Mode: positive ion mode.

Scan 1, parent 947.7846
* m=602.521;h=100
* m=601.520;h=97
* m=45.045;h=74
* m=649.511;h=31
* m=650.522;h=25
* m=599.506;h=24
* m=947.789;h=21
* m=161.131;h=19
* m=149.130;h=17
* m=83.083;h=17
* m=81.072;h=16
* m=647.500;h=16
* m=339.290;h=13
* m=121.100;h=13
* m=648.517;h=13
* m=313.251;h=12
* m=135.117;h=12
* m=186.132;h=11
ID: Tentative composition C61H104NO6+. The selected precursor is its M+1 isotope peak. Elutes at 9.7 min.

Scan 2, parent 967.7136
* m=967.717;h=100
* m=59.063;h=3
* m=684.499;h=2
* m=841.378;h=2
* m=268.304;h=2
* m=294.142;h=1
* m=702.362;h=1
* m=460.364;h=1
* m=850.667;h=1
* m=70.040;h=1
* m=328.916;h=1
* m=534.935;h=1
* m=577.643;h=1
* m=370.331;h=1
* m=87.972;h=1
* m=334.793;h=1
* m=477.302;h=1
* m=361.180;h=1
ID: Ion formula C61H100KO6+; adduct and structure open. This ion alone may not settle the call. Elutes at 9.8 min.

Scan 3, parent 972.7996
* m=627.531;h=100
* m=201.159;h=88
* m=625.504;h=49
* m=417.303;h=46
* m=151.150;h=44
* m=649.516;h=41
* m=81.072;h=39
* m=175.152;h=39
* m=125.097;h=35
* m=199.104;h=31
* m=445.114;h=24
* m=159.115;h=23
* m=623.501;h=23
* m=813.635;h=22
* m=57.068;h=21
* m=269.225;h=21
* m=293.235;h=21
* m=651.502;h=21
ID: Ion formula C63H106NO6+; adduct and structure open. Elutes at 10.0 min.

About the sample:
Organism: Mus musculus
Study design: Plasma from NOD mice that progressed to type 1 diabetes or stayed non-diabetic was profiled by metabolomics and lipidomics to find biomarkers of beta-cell destruction and disease progression.
Preparation in this study: Plasma lipidomics by CSH column LC-QTOF (Agilent 6530B), positive mode, MS/MS of pooled samples.
Sample: method: CSH lipidomics, positive mode, MS/MS, Agilent 6530B QTOF; material: plasma; health: diabetic; strain: NOD
Study: Metabolomics Workbench ST000075 - GNPS - Combined Metabolomics and Lipidomics of Type 1 Diabetes (QTOF)
